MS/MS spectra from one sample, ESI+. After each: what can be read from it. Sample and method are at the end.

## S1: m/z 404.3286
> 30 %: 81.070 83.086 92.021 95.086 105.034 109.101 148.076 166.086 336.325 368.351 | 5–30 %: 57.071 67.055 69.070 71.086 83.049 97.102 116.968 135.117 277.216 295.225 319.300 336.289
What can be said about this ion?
Small ions: 135.117 C10H15+, 109.101 C8H13+, 97.102 C7H13+, 95.086 C7H11+, 83.086 C6H11+, 83.049 C5H7O+, 81.070 C6H9+, 71.086 C5H11+, 69.070 C5H9+, 67.055 C5H7+. RT = 6.5 min

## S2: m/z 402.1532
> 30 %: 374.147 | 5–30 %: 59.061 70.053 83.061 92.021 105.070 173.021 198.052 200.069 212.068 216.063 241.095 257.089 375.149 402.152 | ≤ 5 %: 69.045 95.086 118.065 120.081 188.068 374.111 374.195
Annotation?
Tentative formulas, best first: C15H25N5O6P+ (73% of fragment height). Small ions: 105.070 C8H9+, 83.061 C4H7N2+. RT = 6.5 min

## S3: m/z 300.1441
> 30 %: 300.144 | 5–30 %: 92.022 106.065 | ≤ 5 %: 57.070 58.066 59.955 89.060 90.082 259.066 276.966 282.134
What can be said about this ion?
Tentative formulas, best first: C14H22NO6+ (60% of fragment height). The first would be C14H21NO6 as [M+H]+. Under C14H22NO6+: fragments: 282.134 C14H20NO5+, 106.065 C7H8N+, 89.060 C4H9O2+, 58.066 C3H8N+, 57.070 C4H9+. RT = 6.5 min

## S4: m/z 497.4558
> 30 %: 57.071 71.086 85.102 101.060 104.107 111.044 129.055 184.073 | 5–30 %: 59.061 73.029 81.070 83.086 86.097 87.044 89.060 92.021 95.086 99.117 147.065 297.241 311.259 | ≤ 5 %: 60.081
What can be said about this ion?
Small ions: 129.055 C6H9O3+, 111.044 C6H7O2+, 104.107 C5H14NO+, 101.060 C5H9O2+, 99.117 C7H15+, 95.086 C7H11+, 89.060 C4H9O2+, 87.044 C4H7O2+, 86.097 C5H12N+, 85.102 C6H13+, 83.086 C6H11+, 81.070 C6H9+, 73.029 C3H5O2+, 71.086 C5H11+. Commonly read as 104.107 (choline), though other structures fit. RT = 6.6 min

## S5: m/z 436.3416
> 30 %: 149.023 [C8H5O3+] | 5–30 %: 57.071 [C4H9+] 58.066 71.086 [C5H11+] 167.033 [C8H7O4+] | ≤ 5 %: 140.143 150.027 279.159 [C16H23O4+] 391.285
What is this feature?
Likely formula C26H42O4 ([M+NH4]+, ion C26H46NO4+). RT = 6.6 min.
Possible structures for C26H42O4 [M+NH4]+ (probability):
0.11 Dinonyl phthalate, CCCCCCCCCOC(=O)c1ccccc1C(=O)OCCCCCCCCC
0.05 Octyl decyl phthalate, CCCCCCCCCCOC(=O)c1ccccc1C(=O)OCCCCCCCC
0.04 1-O-heptyl 2-O-undecyl benzene-1,2-dicarboxylate, CCCCCCCCCCCOC(=O)c1ccccc1C(=O)OCCCCCCC
0.03 bis(2-ethylheptyl) benzene-1,2-dicarboxylate, CCCCCC(CC)COC(=O)c1ccccc1C(=O)OCC(CC)CCCCC
0.77 not listed

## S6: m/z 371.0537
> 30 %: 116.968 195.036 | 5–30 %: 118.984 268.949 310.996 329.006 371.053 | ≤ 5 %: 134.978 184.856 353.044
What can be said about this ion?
Likely metal adduct ion. RT = 6.6 min

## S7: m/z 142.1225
> 30 %: 58.066 [C3H8N+ (loss of C5H8O)] 84.081 [C5H10N+ (loss of C3H6O)] 142.122 [precursor] | 5–30 %: 60.045 [C2H6NO+ (loss of C6H10)] 71.061 72.045 [C3H6NO+ (loss of C5H10)] 83.086 [C6H11+ (loss of C2H5NO)] 100.112 [C6H14N+ (loss of C2H2O)]
Identity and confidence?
Likely formula C8H15NO ([M+H]+, ion C8H16NO+). RT = 6.6 min

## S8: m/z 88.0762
> 30 %: 70.066 [C4H8N+ (loss of H2O)] 88.076 [precursor] | 5–30 %: 72.045 [C3H6NO+ (loss of CH4)] | ≤ 5 %: 72.081 72.998
Which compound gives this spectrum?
Likely formula C4H9NO ([M+H]+, ion C4H10NO+). RT = 6.6 min

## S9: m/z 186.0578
> 30 %: 186.058 [precursor] | 5–30 %: 106.065 [C7H8N+ (loss of CH4O2S)] | ≤ 5 %: 83.086 [C6H11+] 84.960 88.022 [C3H6NS+ (loss of C5H6O2)] 93.058 [C6H7N+•] 126.091 130.159 168.047 [C8H10NOS+ (loss of H2O)]
What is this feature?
Tentative composition C8H12NO2S+. RT = 6.6 min

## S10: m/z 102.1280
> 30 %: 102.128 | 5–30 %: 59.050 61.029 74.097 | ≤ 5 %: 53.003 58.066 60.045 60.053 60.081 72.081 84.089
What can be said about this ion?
Tentative composition C6H16N+. RT = 6.6 min

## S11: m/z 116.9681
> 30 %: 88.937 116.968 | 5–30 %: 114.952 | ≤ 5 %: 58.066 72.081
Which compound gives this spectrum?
Likely inorganic or metal-containing ion. RT = 6.6 min

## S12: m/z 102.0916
> 30 %: 59.050 [C3H7O+ (loss of C2H5N)] 61.029 74.097 [C4H12N+ (loss of CO)] | 5–30 %: 53.003 58.066 [C3H8N+ (loss of C2H4O)] 60.045 [C2H6NO+ (loss of C3H6)] 60.053 72.081 [C4H10N+ (loss of CH2O)] 84.089 102.092 [precursor] | ≤ 5 %: 60.081 67.990 84.081
Best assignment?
Tentative composition C5H12NO+. RT = 6.7 min

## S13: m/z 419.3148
> 30 %: 57.071 [C4H9+] 71.086 [C5H11+] 85.102 [C6H13+] 149.023 [C8H5O3+] 219.174 [C15H23O+] | 5–30 %: 127.149 [C9H19+] 270.304
Which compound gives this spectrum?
Likely formula C26H42O4 ([M+H]+, ion C26H43O4+). Likely class: Benzene and substituted derivatives. RT = 6.7 min.
Possible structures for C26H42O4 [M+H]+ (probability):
0.30 Diisononyl phthalate, CC(C)CCCCCCOC(=O)c1ccccc1C(=O)OCCCCCCC(C)C
0.05 Bis(3,5,5-trimethylhexyl) phthalate, CC(CCOC(=O)c1ccccc1C(=O)OCCC(C)CC(C)(C)C)CC(C)(C)C
0.03 bis(2,4-dimethylheptyl) benzene-1,2-dicarboxylate, CCCC(C)CC(C)COC(=O)c1ccccc1C(=O)OCC(C)CC(C)CCC
0.62 not listed

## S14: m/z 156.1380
> 30 %: 58.066 [C3H8N+ (loss of C6H10O)] 98.097 [C6H12N+ (loss of C3H6O)] 156.138 [precursor] | 5–30 %: 73.076 74.061 [C3H8NO+ (loss of C6H10)] 97.076 114.952 | ≤ 5 %: 70.066 81.071 [C6H9+ (loss of C3H9NO)] 83.086 96.081 [C6H10N+ (loss of C3H8O)]
Identity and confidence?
[M+H]+ of C9H17NO; best candidate, uncertain: Triacetonamine, CC1(C)CC(=O)CC(C)(C)N1. RT = 6.7 min.
Possible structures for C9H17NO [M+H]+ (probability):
0.66 Triacetonamine, CC1(C)CC(=O)CC(C)(C)N1
0.34 not listed

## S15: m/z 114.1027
> 30 %: 71.061 [C3H7N2+ (loss of C2H5N)] 96.081 114.103 [precursor] | 5–30 %: 55.019 58.066 [C3H8N+ (loss of C2H4N2)] 70.066 [C4H8N+ (loss of CH4N2)] 72.045 72.081 [C4H10N+ (loss of CH2N2)] 88.937 | ≤ 5 %: 55.055 [C4H7+ (loss of CH5N3)] 56.050 [C3H6N+ (loss of C2H6N2)] 57.071 [C4H9+ (loss of CH3N3)] 79.055 81.058 92.022 97.084 98.097
Which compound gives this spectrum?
Likely formula C5H11N3 ([M+H]+, ion C5H12N3+). RT = 6.7 min

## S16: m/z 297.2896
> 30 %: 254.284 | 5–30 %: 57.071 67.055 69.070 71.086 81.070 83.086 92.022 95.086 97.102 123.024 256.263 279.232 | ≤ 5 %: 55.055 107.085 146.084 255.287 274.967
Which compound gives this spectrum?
Tentative composition C18H37N2O+. RT = 6.7 min

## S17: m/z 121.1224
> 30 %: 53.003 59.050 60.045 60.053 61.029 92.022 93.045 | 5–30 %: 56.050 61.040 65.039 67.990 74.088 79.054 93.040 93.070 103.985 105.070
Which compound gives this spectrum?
Not annotated. RT = 6.7 min

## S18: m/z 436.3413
> 30 %: 149.023 [C8H5O3+] | 5–30 %: 57.071 [C4H9+] 71.086 [C5H11+] 167.034 [C8H7O4+] 279.159 [C16H23O4+] | ≤ 5 %: 150.027 391.282
Identity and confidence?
Likely formula C26H42O4 ([M+NH4]+, ion C26H46NO4+). Likely class: Benzene and substituted derivatives. RT = 6.7 min.
Possible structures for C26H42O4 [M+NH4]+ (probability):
0.11 Dinonyl phthalate, CCCCCCCCCOC(=O)c1ccccc1C(=O)OCCCCCCCCC
0.05 Octyl decyl phthalate, CCCCCCCCCCOC(=O)c1ccccc1C(=O)OCCCCCCCC
0.04 1-O-heptyl 2-O-undecyl benzene-1,2-dicarboxylate, CCCCCCCCCCCOC(=O)c1ccccc1C(=O)OCCCCCCC
0.03 bis(2-ethylheptyl) benzene-1,2-dicarboxylate, CCCCCC(CC)COC(=O)c1ccccc1C(=O)OCC(CC)CCCCC
0.77 not listed

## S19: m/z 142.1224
> 30 %: 58.066 [C3H8N+ (loss of C5H8O)] 84.081 [C5H10N+ (loss of C3H6O)] 142.122 [precursor] | 5–30 %: 71.061 72.045 [C3H6NO+ (loss of C5H10)] 83.086 [C6H11+ (loss of C2H5NO)] 92.022 100.112 [C6H14N+ (loss of C2H2O)]
Annotation?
Likely formula C8H15NO ([M+H]+, ion C8H16NO+). RT = 6.7 min

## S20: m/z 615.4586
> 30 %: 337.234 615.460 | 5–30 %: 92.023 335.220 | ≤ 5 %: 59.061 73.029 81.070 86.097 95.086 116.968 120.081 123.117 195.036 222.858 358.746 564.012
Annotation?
Tentative composition C36H64NaO6+. RT = 6.7 min

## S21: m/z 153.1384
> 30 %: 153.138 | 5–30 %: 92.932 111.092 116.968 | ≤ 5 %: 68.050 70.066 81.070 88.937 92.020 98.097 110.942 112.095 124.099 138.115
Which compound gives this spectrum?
The ion is C9H17N2+. RT = 6.8 min

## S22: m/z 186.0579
> 30 %: 186.058 [precursor] | 5–30 %: 84.960 106.065 [C7H8N+ (loss of CH4O2S)] | ≤ 5 %: 88.022 [C3H6NS+ (loss of C5H6O2)] 93.058 [C6H7N+•] 102.970 130.159 168.047 [C8H10NOS+ (loss of H2O)]
Best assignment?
Tentative composition C8H12NO2S+. RT = 6.8 min

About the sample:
Organism: Homo sapiens
Acquired on: Q-Exactive MS
Study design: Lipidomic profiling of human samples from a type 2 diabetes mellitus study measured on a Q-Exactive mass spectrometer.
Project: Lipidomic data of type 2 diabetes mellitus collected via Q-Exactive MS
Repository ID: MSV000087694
